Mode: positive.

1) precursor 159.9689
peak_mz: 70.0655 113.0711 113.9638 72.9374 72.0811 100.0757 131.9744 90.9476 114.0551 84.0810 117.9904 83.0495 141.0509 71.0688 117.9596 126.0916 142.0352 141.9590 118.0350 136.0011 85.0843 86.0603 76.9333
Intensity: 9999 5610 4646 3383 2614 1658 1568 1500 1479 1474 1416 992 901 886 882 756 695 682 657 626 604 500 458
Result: Likely inorganic or metal-containing ion. A better scan would help confirm this. RT 0.2 min.

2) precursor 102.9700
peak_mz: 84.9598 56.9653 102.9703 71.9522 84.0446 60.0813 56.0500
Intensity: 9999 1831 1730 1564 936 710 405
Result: Likely inorganic or metal-containing ion. RT 0.2 min.

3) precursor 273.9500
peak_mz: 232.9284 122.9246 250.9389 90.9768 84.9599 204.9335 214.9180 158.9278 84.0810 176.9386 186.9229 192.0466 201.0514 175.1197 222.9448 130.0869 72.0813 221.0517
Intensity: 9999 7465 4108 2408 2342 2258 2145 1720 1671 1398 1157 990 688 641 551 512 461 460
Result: Likely inorganic or metal-containing ion. RT 0.2 min.

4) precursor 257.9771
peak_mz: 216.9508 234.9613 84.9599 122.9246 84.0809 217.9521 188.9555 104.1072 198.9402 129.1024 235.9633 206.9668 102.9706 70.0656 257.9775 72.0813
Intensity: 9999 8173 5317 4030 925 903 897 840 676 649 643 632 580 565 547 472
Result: Likely inorganic or metal-containing ion. RT 0.2 min.

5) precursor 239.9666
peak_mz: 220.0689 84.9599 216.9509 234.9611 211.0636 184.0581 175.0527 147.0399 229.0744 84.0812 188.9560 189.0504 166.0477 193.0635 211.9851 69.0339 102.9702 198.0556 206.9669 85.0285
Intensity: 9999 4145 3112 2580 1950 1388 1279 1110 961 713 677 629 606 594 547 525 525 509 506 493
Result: Likely inorganic or metal-containing ion. A better scan would help confirm this. RT 0.2 min.

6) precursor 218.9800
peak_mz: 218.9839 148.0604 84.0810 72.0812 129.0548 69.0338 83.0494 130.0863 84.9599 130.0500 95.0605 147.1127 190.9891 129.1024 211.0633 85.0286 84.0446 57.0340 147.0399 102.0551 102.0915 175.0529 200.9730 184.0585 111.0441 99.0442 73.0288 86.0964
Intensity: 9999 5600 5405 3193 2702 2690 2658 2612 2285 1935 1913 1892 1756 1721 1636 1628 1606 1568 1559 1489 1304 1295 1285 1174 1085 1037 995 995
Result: Likely inorganic or metal-containing ion. A better scan would help confirm this. RT 0.2 min.

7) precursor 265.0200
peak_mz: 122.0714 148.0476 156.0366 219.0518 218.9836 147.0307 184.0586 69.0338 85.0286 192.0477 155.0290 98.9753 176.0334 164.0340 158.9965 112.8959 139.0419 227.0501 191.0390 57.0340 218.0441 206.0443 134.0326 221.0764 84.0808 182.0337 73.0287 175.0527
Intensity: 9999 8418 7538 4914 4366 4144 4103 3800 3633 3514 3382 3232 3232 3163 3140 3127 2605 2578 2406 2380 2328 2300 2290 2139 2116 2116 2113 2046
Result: By mass alone: 73.0287 C3H5O2+, 57.0340 C3H5O+. RT 0.2 min.

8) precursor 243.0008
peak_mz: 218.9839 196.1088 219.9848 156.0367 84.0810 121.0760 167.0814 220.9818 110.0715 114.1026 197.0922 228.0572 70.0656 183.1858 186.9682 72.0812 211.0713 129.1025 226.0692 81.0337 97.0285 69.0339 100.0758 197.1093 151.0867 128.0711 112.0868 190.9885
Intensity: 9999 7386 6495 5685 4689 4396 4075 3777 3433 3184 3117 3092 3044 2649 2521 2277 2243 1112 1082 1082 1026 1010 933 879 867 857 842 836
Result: Likely inorganic or metal-containing ion. A better scan would help confirm this. RT 0.2 min.

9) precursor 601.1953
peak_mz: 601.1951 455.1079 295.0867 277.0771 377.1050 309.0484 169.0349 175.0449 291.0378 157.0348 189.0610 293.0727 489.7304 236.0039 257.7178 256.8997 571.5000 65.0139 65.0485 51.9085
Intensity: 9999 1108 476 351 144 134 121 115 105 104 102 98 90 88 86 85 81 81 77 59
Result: The ion is C21H38NaO18+. Another ion of the same compound would help confirm this. RT 0.3 min.

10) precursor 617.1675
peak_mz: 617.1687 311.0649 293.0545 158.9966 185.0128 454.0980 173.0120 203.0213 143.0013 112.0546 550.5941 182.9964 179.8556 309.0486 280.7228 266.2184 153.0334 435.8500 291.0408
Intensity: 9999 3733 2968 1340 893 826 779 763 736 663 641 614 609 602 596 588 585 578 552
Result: Tentative composition C21H38KO18+. Another ion of the same compound would help confirm this. RT 0.3 min.

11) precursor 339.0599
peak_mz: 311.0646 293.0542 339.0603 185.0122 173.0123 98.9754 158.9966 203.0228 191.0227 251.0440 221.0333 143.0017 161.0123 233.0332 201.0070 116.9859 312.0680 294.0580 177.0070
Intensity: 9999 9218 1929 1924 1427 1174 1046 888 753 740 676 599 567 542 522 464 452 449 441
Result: Likely metal adduct ion. RT 0.3 min.

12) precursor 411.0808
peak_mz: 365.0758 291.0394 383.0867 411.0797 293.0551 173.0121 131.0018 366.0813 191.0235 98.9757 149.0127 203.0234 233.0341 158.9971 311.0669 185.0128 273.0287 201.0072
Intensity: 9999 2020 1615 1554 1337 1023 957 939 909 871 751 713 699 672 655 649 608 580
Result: Precursor loses CO to 383.0867, CH2O2 to 365.0758. Formula candidates: C11H25O12P2+, score 0.15. RT 0.3 min.

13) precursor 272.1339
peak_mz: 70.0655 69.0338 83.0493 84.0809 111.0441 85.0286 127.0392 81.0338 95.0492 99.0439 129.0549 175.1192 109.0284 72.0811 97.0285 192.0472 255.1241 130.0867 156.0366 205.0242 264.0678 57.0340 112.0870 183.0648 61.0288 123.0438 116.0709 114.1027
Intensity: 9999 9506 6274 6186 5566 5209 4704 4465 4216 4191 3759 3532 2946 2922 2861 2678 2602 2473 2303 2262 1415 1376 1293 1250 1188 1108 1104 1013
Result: Tentative composition C9H22NO8+. RT 0.3 min.
Peak assignments: 57.0340 C3H5O+; 61.0288 C2H5O2+; 69.0338 C4H5O+; 81.0338 C5H5O+; 83.0493 C5H7O+; 85.0286 C4H5O2+; 95.0492 C6H7O+; 97.0285 C5H5O2+; 99.0439 C5H7O2+; 109.0284 C6H5O2+; 111.0441 C6H7O2+; 123.0438 C7H7O2+; 127.0392 C6H7O3+; 129.0549 C6H9O3+; 183.0648 C9H11O4+ loss of H11NO4

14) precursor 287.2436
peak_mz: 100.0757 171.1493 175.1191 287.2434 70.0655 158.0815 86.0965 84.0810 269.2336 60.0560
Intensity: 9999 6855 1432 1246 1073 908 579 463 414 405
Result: Likely N1,N12-Diacetylspermine, CC(=O)NCCCNCCCCNCCCNC(C)=O (C14H30N4O2, [M+H]+). Class: Carboximidic acids and derivatives. RT 0.3 min.
Candidates for C14H30N4O2 [M+H]+, with the chance of each: N1,N12-Diacetylspermine, CC(=O)NCCCNCCCCNCCCNC(C)=O, p=0.72; none of these, p=0.28
Peak assignments: 70.0655 C4H8N+; 84.0810 C5H10N+; 86.0965 C5H12N+; 100.0757 C5H10NO+; 171.1493 C9H19N2O+; 175.1191 C6H15N4O2+; 269.2336 C14H29N4O+ loss of H2O; 287.2434 precursor

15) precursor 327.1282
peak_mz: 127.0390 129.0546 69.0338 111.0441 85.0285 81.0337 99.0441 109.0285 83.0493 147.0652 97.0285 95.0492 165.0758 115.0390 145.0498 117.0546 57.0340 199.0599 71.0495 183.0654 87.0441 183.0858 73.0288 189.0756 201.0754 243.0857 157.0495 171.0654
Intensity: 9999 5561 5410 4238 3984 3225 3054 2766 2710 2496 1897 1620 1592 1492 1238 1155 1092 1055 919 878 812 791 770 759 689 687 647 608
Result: The ion is C12H23O10+. RT 0.3 min.
Candidates for C12H24O11 [M+H-H2O]+, with the chance of each: maltitol, OCC(O)C(O)C(OC1OC(CO)C(O)C(O)C1O)C(O)CO, p=0.28; alpha-Galf-(1->2)-Gal-OH, OCC(O)C(O)C(O)C(CO)OC1OC(C(O)CO)C(O)C1O, p=0.03; none of these, p=0.69
Peak assignments: 57.0340 C3H5O+; 69.0338 C4H5O+; 71.0495 C4H7O+; 73.0288 C3H5O2+; 81.0337 C5H5O+; 83.0493 C5H7O+; 85.0285 C4H5O2+; 87.0441 C4H7O2+; 95.0492 C6H7O+; 97.0285 C5H5O2+; 99.0441 C5H7O2+; 109.0285 C6H5O2+; 111.0441 C6H7O2+; 115.0390 C5H7O3+; 117.0546 C5H9O3+; 127.0390 C6H7O3+; 129.0546 C6H9O3+; 145.0498 C6H9O4+; 147.0652 C6H11O4+; 157.0495 C7H9O4+; 165.0758 C6H13O5+; 171.0654 C8H11O4+; 183.0654 C9H11O4+; 183.0858 C6H15O6+; 189.0756 C8H13O5+; 199.0599 C9H11O5+; 201.0754 C9H13O5+; 243.0857 C11H15O6+ loss of CH8O4

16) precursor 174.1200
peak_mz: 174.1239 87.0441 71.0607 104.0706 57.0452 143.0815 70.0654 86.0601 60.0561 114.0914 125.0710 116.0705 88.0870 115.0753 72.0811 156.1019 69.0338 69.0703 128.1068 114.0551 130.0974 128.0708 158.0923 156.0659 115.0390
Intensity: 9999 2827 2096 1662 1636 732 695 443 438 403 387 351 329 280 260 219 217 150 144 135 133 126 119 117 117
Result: No confident match or formula. RT 0.4 min.

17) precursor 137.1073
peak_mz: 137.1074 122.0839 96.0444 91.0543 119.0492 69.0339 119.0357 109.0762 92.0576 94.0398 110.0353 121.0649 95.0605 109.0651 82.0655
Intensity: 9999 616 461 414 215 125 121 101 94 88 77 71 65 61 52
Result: C8H13N2+; most likely C8H12N2 as [M+H]+. No structure assigned. RT 0.4 min.

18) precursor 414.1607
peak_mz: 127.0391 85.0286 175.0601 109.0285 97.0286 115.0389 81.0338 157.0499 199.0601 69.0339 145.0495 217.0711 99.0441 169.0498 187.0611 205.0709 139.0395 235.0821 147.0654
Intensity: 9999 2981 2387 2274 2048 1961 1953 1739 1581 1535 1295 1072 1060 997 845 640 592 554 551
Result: C15H28NO12+; most likely C15H24O12 as [M+NH4]+. No structure assigned. RT 0.4 min.
Peak assignments: 69.0339 C4H5O+; 81.0338 C5H5O+; 85.0286 C4H5O2+; 97.0286 C5H5O2+; 99.0441 C5H7O2+; 109.0285 C6H5O2+; 115.0389 C5H7O3+; 127.0391 C6H7O3+; 139.0395 C7H7O3+; 145.0495 C6H9O4+; 147.0654 C6H11O4+; 157.0499 C7H9O4+; 169.0498 C8H9O4+; 175.0601 C7H11O5+; 187.0611 C8H11O5+; 199.0601 C9H11O5+; 205.0709 C8H13O6+; 217.0711 C9H13O6+; 235.0821 C9H15O7+

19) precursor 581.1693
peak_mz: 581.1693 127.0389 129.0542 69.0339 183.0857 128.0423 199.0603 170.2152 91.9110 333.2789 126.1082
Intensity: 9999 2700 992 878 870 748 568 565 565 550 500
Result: C21H34NaO17+; most likely C21H34O17 as [M+Na]+. No structure assigned. Another ion of the same compound would help confirm this. RT 0.4 min.
Peak assignments: 69.0339 C4H5O+; 127.0389 C6H7O3+; 129.0542 C6H9O3+; 183.0857 C6H15O6+; 199.0603 C9H11O5+; 581.1693 precursor

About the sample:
Organism or sample type: Rattus norvegicus
MS platform: Q Exactive
Preparation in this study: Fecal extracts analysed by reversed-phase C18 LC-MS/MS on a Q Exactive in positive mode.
Sample metadata: setting: normal light-dark cycle; material: feces; treatment: prebiotic diet
Project: ONR Primary - Rat - fecal
Keywords: ONR, Stool, metabolomics, sleep, GNPS
